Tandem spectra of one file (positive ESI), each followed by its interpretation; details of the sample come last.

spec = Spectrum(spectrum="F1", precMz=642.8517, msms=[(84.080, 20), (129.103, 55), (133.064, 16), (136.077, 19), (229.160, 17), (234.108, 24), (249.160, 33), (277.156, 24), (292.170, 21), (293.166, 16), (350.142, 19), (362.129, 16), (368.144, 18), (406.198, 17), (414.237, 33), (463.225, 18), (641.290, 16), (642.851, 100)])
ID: Low-mass fragments fit 136.077 C8H10NO+, 84.080 C5H10N+. Commonly read as 136.077 (tyrosine immonium), 84.080 (lysine or pipecolate immonium), though other structures fit. No formula scored well. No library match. It comes off at 3.2 min.

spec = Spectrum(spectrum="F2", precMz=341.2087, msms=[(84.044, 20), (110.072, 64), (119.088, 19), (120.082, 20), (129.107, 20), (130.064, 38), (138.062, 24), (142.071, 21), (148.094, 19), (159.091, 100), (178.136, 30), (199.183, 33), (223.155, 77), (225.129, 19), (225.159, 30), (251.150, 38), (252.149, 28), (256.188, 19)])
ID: Low-mass fragments fit 130.064 C9H8N+, 120.082 C8H10N+, 84.044 C4H6NO+. Commonly read as 130.064 (indole methylene), 120.082 (phenylalanine immonium), 84.044 (glutamate or glutamine fragment), though other structures fit. No formula scored well. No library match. It comes off at 4.4 min.

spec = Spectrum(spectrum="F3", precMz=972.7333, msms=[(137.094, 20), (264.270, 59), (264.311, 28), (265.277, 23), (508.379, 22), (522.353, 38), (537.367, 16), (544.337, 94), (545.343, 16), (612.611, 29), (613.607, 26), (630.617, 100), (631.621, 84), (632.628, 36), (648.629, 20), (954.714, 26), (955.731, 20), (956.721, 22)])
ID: Precursor loses C12H20O10 to 648.629. Tentative composition C54H102NO13+. A better scan would help confirm this. It comes off at 7.0 min.

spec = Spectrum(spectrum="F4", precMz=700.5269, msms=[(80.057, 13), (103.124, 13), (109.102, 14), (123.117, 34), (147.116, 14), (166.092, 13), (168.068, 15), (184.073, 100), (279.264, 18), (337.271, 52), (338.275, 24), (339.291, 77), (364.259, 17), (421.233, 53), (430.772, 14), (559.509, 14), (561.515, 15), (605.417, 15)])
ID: Precursor loses C2H8NO4P to 559.509. Peaks explained: 421.233 C20H38O7P+, 337.271 C21H37O3+. Tentative composition C39H75NO7P+. Class: Glycerophospholipids. (p = 0.57). It comes off at 7.2 min.

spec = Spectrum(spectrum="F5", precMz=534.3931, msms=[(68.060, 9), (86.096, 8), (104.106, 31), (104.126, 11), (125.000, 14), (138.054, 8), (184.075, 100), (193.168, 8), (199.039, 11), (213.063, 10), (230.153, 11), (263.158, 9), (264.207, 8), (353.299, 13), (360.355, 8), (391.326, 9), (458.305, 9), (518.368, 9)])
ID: Assigned ions: 230.153 C15H20NO+, 125.000 C2H6O4P+, 104.106 C5H14NO+, 86.096 C5H12N+. Tentative composition C28H57NO6P+. Class: Glycerophospholipids. (p = 0.64). It comes off at 7.3 min.

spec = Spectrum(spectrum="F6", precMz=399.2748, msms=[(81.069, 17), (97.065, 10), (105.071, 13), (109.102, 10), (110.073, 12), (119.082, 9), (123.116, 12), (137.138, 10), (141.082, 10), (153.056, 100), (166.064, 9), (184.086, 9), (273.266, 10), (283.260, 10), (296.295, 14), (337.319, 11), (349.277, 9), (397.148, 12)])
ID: Fragment formulas: 123.116 C9H15+, 81.069 C6H9+. Tentative composition C22H39O6+. Much of the strong signal is not assigned to this ion. It comes off at 8.7 min.

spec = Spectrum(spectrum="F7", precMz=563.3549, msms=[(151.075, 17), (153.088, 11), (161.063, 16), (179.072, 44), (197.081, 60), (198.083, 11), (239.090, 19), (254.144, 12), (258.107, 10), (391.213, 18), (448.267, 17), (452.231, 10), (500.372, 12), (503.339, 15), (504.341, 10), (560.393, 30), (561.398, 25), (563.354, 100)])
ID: Tentative composition C30H52NaO8+. A better scan would help confirm this. It comes off at 9.7 min.

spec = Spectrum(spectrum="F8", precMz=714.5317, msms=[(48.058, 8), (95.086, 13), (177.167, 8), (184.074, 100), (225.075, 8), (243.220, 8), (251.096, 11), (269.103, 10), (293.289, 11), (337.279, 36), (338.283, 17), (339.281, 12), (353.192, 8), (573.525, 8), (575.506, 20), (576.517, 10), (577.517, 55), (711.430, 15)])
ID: Low-mass fragments fit 95.086 C7H11+. No formula scored well. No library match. It comes off at 10.4 min.

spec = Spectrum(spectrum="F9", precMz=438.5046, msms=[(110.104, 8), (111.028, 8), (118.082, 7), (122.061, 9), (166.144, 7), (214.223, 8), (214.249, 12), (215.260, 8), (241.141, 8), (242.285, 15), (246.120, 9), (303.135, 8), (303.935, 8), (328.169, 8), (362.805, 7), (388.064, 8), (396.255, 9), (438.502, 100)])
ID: Tentative composition C30H64N+. It comes off at 12.6 min.

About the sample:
Species named by the depositors: Pseudomonas aeruginosa group
Mass spectrometer: maXis
Sample: material: sputum (uncultured); health: cystic fibrosis
Data set: WinCF pH Experiments
